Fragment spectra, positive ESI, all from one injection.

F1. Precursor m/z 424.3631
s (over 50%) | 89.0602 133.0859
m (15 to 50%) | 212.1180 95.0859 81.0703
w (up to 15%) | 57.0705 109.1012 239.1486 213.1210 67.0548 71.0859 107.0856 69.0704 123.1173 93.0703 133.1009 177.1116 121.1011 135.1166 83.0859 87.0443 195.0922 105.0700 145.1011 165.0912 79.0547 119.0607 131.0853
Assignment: [M+NH4]+ of C22H46O6; a weak lead is Laureth-5, CCCCCCCCCCCCOCCOCCOCCOCCOCCO or something close to it. Estimated probability 0.69. RT 36.3 min.
Candidates for C22H46O6 [M+NH4]+, with the chance of each: Laureth-5, CCCCCCCCCCCCOCCOCCOCCOCCOCCO (24%) | CCCCCCC(C)CCCCOCCOCCOCCOCCOCCO (3%) | CCCCCCCCC(C)CCOCCOCCOCCOCCOCCO (3%) | not listed (70%)
Annotated peaks: 239.1486: C10H23O6+ | 165.0912: C10H13O2+ | 145.1011: C11H13+ | 135.1166: C10H15+ | 133.1009: C10H13+ | 131.0853: C10H11+ | 123.1173: C9H15+ | 121.1011: C9H13+ | 109.1012: C8H13+ | 107.0856: C8H11+ | 105.0700: C8H9+ | 95.0859: C7H11+ | 93.0703: C7H9+ | 87.0443: C4H7O2+ | 83.0859: C6H11+ | 81.0703: C6H9+ | 79.0547: C6H7+ | 71.0859: C5H11+ | 69.0704: C5H9+ | 67.0548: C5H7+ | 57.0705: C4H9+

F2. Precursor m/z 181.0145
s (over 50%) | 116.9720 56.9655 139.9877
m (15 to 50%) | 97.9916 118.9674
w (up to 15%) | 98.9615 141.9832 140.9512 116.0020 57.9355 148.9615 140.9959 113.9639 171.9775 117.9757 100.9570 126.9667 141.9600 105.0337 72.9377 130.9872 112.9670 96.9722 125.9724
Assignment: Likely inorganic or metal-containing ion. Estimated probability 0.80. RT 36.2 min.

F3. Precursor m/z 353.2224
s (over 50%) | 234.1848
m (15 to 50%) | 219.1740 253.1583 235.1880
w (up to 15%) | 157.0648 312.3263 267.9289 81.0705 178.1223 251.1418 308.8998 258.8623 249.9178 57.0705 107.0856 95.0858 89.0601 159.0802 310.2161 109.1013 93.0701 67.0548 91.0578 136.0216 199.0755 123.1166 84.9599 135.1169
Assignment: Ion formula probably C22H29N2O2+. Estimated probability 0.58. RT 36.2 min.
Annotated peaks: 253.1583: C18H21O+ | 234.1848: C15H24NO+ | 219.1740: C15H23O+ | 178.1223: C11H16NO+ | 157.0648: C11H9O+ | 81.0705: C6H9+

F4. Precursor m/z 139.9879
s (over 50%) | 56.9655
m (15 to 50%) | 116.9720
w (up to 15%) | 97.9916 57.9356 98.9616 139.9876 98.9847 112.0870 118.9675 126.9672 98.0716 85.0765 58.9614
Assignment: Likely inorganic or metal-containing ion. Estimated probability 0.80. RT 36.2 min.

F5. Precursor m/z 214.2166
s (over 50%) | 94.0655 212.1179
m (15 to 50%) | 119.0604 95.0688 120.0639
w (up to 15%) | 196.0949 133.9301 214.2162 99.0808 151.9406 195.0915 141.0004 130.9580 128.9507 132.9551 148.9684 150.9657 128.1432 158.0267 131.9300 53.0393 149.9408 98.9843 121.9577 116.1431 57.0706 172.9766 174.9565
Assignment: Ion formula probably C13H28NO+. RT 36.3 min.

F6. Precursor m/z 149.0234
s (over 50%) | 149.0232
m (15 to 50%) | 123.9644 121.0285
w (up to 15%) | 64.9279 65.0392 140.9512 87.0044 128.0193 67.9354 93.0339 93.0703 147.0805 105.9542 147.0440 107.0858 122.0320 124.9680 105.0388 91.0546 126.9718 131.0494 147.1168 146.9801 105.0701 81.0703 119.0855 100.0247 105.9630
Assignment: Ion formula probably C8H5O3+. May be an in-source fragment. RT 36.3 min.

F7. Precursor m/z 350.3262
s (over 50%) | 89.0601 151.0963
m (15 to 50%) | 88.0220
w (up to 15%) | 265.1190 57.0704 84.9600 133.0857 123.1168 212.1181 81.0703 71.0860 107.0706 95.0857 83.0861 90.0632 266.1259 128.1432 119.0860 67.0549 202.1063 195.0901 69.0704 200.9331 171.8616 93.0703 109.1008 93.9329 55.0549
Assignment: [M+NH4]+ of C19H40O4; a weak lead is 2-[2-(2-tridecoxyethoxy)ethoxy]ethanol, CCCCCCCCCCCCCOCCOCCOCCO or something close to it. Estimated probability 0.51. RT 36.2 min.
Candidates for C19H40O4 [M+NH4]+, with the chance of each: 2-[2-(2-tridecoxyethoxy)ethoxy]ethanol, CCCCCCCCCCCCCOCCOCCOCCO (13%) | not listed (87%)
Annotated peaks: 151.0963: C6H15O4+ | 123.1168: C9H15+ | 107.0706: C4H11O3+ | 95.0857: C7H11+ | 83.0861: C6H11+ | 81.0703: C6H9+ | 71.0860: C5H11+ | 57.0704: C4H9+

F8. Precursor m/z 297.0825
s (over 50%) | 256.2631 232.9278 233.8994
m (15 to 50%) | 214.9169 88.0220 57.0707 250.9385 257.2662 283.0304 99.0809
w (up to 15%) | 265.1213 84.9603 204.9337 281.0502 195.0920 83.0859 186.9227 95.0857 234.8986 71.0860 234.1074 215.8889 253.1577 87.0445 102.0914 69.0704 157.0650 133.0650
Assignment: By mass alone: 95.0857 C7H11+, 87.0445 C4H7O2+, 83.0859 C6H11+, 71.0860 C5H11+, 69.0704 C5H9+. RT 36.3 min.

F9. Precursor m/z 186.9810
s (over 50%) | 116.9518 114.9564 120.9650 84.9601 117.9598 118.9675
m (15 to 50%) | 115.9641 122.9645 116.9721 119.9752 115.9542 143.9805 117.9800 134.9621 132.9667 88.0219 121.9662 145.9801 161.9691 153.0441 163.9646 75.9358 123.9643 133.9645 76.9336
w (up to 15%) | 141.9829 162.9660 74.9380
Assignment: Likely inorganic or metal-containing ion. Estimated probability 0.80. RT 36.2 min.

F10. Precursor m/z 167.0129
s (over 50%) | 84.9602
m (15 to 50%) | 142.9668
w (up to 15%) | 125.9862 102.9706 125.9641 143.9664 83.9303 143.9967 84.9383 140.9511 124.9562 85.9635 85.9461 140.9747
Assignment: Likely inorganic or metal-containing ion. Estimated probability 0.80. RT 36.3 min.

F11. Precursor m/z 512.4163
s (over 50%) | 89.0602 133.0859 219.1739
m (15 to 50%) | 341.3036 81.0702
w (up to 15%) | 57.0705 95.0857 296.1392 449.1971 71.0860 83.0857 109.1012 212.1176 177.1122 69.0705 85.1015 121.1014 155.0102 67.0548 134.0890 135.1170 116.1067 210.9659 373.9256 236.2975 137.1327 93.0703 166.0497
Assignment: Ion formula probably C26H58NO8+. Estimated probability 0.68. RT 36.3 min.
Candidates for C26H54O8 [M+NH4]+, with the chance of each: Dodecylheptaglycol, CCCCCCCCCCCCOCCOCCOCCOCCOCCOCCOCCO (35%) | not listed (65%)
Annotated peaks: 219.1739: C15H23O+ | 177.1122: C8H17O4+ | 135.1170: C10H15+ | 133.0859: C6H13O3+ | 121.1014: C9H13+ | 109.1012: C8H13+ | 95.0857: C7H11+ | 89.0602: C4H9O2+ | 85.1015: C6H13+ | 83.0857: C6H11+ | 81.0702: C6H9+ | 71.0860: C5H11+ | 69.0705: C5H9+ | 67.0548: C5H7+ | 57.0705: C4H9+

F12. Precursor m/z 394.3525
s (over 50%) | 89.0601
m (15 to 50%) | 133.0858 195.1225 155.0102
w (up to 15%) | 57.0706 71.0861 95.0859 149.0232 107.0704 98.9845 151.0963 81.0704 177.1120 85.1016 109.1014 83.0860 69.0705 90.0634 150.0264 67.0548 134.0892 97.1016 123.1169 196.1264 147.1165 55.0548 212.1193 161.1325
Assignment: Ion formula probably C21H48NO5+. Estimated probability 0.67. RT 36.2 min.
Candidates for C21H44O5 [M+NH4]+, with the chance of each: 2-[2-[2-(2-tridecoxyethoxy)ethoxy]ethoxy]ethanol, CCCCCCCCCCCCCOCCOCCOCCOCCO (14%) | 2-[2-[2-(2-tridecan-7-yloxyethoxy)ethoxy]ethoxy]ethanol, CCCCCCC(CCCCCC)OCCOCCOCCOCCO (4%) | CCCCCCCCCCCC(C)OCCOCCOCCOCCO (in silico) (4%) | not listed (78%)
Annotated peaks: 195.1225: C8H19O5+ | 151.0963: C6H15O4+ | 109.1014: C8H13+ | 107.0704: C4H11O3+ | 95.0859: C7H11+ | 85.1016: C6H13+ | 83.0860: C6H11+ | 81.0704: C6H9+ | 71.0861: C5H11+ | 69.0705: C5H9+ | 57.0706: C4H9+

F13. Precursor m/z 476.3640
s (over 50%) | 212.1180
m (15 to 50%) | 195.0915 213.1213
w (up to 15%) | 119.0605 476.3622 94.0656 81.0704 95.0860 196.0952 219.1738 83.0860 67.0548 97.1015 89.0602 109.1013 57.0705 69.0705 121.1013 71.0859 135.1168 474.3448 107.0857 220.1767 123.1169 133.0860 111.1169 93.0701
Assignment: Ion formula probably C31H46N3O+. Estimated probability 0.58. RT 36.3 min.
Annotated peaks: 476.3622: C31H46N3O+ precursor | 212.1180: C13H14N3+ | 195.0915: C13H11N2+ | 119.0605: C7H7N2+ | 94.0656: C6H8N+

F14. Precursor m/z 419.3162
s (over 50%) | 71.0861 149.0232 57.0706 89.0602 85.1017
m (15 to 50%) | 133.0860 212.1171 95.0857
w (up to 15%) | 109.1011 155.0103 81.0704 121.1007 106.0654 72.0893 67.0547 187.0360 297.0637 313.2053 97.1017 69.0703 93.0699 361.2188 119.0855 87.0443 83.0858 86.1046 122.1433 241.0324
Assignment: [M+H]+ of C26H42O4; a weak lead is Diisononyl phthalate, CC(C)CCCCCCOC(=O)c1ccccc1C(=O)OCCCCCCC(C)C or something close to it. Estimated probability 0.58. RT 36.2 min.
Candidates for C26H42O4 [M+H]+, with the chance of each: Diisononyl phthalate, CC(C)CCCCCCOC(=O)c1ccccc1C(=O)OCCCCCCC(C)C (58%) | Bis(3,5,5-trimethylhexyl) phthalate, CC(CCOC(=O)c1ccccc1C(=O)OCCC(C)CC(C)(C)C)CC(C)(C)C (4%) | not listed (38%)
Annotated peaks: 149.0232: C8H5O3+ | 121.1007: C9H13+ | 119.0855: C9H11+ | 109.1011: C8H13+ | 97.1017: C7H13+ | 95.0857: C7H11+ | 93.0699: C7H9+ | 87.0443: C4H7O2+ | 85.1017: C6H13+ | 83.0858: C6H11+ | 81.0704: C6H9+ | 71.0861: C5H11+ | 69.0703: C5H9+ | 67.0547: C5H7+ | 57.0706: C4H9+

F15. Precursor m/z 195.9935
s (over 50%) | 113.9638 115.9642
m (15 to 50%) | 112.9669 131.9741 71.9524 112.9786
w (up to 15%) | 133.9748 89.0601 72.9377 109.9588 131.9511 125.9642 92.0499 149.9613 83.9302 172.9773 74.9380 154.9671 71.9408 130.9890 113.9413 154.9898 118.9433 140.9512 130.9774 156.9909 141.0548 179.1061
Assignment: Likely inorganic or metal-containing ion. Estimated probability 0.80. RT 36.2 min.

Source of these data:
Source: Nelumbo nucifera
Acquired on: Q Exactive
Study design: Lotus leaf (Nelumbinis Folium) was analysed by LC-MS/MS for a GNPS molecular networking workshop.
Material: leaf
Method: Q Exactive
Title: Workshop molecular network
